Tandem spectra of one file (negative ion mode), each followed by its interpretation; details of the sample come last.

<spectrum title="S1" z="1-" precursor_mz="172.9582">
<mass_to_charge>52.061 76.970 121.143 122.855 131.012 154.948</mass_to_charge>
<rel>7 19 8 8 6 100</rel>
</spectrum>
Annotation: The ion is C2H5O5S2-. This scan alone may not settle the call. (p = 0.96). Eluted at 9.9 min. CE 77.
Peaks: 76.970: CHO2S- (CH4O3S lost) | 154.948: C2H3O4S2- (H2O lost)

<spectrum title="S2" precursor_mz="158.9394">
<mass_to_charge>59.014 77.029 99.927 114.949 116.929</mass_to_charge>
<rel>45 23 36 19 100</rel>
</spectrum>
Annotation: Likely inorganic or metal-containing ion. (p = 0.80). Eluted at 9.9 min. CE 77.

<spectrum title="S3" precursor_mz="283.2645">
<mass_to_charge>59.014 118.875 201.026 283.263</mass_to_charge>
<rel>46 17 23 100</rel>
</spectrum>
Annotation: Likely formula C18H36O2 ([M-H]-, ion C18H35O2-). (p = 0.78). Eluted at 9.9 min. CE 77.
Peaks: 59.014: C2H3O2- | 283.263: C18H35O2- (precursor)
Ranked candidates for C18H36O2 [M-H]-: Palmityl acetate, CCCCCCCCCCCCCCCCOC(C)=O (34%) | other (66%)

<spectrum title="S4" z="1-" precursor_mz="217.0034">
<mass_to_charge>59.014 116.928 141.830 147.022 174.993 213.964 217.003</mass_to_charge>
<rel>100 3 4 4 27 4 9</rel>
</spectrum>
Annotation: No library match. Formula candidates: C4H11O6P2- 0.61. If right, neutral C4H12O6P2, [M-H]-. Assuming C4H11O6P2-: fragments: 174.993 C2H9O5P2-, 59.014 C2H3O2-. Neutral losses: C2H2O to 174.993. Eluted at 9.9 min. CE 77.

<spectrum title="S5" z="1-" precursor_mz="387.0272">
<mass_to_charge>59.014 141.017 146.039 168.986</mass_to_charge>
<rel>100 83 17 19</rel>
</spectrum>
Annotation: Likely salt cluster ion: C10H15O10Na4-. This scan alone may not settle the call. (p = 0.82). Eluted at 9.9 min. CE 77.

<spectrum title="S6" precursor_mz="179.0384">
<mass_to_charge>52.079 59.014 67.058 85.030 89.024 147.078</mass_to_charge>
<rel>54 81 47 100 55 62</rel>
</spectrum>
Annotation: Best ion formula, uncertain: C6H11O4S-. (p = 0.85) The spectrum may be mixed. Eluted at 10.0 min. CE 77.
Peaks: 59.014: C2H3O2- (C4H8O2S lost) | 85.030: C4H5O2- (C2H6O2S lost) | 89.024: C3H5O3- (C3H6OS lost)
Ranked candidates for C6H12O4S [M-H]-: 5-(2-sulfanylethyl)oxolane-2,3,4-triol, OC1OC(CCS)C(O)C1O (14%) | 3,4,5,6-tetrahydroxyhexanethial, OCC(O)C(O)C(O)CC=S (7%) | 2,4,5,6-tetrahydroxyhexane-3-thione, CC(O)C(=S)C(O)C(O)CO (6%) | 1,2,4-trihydroxy-5-sulfanylhexan-3-one, CC(S)C(O)C(=O)C(O)CO (5%) | other (68%)

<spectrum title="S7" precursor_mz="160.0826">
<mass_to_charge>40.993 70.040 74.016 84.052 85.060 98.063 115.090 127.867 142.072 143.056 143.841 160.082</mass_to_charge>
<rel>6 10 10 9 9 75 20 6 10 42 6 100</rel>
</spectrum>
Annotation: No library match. Formula: undetermined. Neutral losses: NH3 to 143.056, H2O to 142.072. Eluted at 10.0 min. CE 77.

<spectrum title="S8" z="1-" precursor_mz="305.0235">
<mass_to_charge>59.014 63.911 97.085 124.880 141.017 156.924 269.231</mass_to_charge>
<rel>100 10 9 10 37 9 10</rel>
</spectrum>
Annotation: Likely salt cluster ion: C8H12O8Na3-. This scan alone may not settle the call. (p = 0.95). Eluted at 10.0 min. CE 77.

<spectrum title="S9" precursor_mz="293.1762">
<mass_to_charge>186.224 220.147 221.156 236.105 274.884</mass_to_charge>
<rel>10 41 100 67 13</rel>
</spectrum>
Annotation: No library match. Formula candidates: C17H25O4- 0.88. Eluted at 10.0 min. CE 77.

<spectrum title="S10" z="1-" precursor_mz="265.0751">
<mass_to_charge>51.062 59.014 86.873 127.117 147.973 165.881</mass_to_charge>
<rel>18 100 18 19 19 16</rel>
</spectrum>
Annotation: Best ion formula, uncertain: C10H17O6S-. This scan alone may not settle the call. (p = 0.87). Eluted at 10.0 min. CE 77.
Peaks: 59.014: C2H3O2-

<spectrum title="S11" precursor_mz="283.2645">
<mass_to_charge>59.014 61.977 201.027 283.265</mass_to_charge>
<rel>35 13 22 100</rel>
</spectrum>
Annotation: Likely formula C18H36O2 ([M-H]-, ion C18H35O2-). Eluted at 10.0 min. CE 77.

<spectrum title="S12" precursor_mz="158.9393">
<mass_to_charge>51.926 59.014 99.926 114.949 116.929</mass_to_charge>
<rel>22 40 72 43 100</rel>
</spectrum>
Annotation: Likely inorganic or metal-containing ion. (p = 0.80). Eluted at 10.0 min. CE 77.

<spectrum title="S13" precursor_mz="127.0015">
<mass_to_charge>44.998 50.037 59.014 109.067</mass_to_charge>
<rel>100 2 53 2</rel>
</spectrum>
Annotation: Likely salt cluster ion: C3H4O4Na-. This scan alone may not settle the call. (p = 0.95). Eluted at 10.0 min. CE 77.

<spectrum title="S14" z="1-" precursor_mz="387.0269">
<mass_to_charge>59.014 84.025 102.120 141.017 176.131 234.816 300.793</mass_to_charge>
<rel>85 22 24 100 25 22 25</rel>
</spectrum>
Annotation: Likely salt cluster ion: C10H15O10Na4-. This scan alone may not settle the call. (p = 0.81). Eluted at 10.0 min. CE 77.

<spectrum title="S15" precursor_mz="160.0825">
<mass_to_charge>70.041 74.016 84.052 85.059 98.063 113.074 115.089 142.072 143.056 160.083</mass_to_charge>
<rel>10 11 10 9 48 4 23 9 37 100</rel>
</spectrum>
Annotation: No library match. Formula: undetermined. Neutral losses: NH3 to 143.056, H2O to 142.072. Eluted at 10.0 min. CE 77.

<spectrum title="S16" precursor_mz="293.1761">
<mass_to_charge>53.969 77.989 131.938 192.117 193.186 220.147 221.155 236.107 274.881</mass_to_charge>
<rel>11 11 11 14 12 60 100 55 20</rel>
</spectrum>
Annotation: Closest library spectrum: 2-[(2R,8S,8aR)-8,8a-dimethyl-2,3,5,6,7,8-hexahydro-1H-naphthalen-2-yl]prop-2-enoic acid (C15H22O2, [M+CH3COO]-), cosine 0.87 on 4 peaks; too weak to name it. Formula candidates: C17H25O4- 0.86. If right, neutral C15H22O2, [M+CH3COO]-. Eluted at 10.0 min. CE 77.

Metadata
Mass spectrometer: Thermo Orbitrap Exploris 240
Run type: pooled QC
This injection: material: Bacterial cells
Dataset: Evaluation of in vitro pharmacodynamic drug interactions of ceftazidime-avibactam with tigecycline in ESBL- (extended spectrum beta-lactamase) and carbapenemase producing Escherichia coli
